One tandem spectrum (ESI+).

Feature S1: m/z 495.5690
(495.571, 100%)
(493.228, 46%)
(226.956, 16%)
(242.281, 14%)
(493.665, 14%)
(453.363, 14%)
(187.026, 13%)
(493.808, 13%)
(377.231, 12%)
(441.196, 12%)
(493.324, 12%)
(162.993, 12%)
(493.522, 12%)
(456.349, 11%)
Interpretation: Best ion formula, uncertain: C34H72N+. What was isolated is the M+1 isotope of that ion. tR 621 s.

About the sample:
Organism: Homo sapiens
Instrument: maXis impact HD
Sample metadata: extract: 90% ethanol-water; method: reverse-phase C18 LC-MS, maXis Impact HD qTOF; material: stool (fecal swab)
Data set: American Gut Phase 1 - Metabolomics
Tags: human, stool, fecal, metabolome
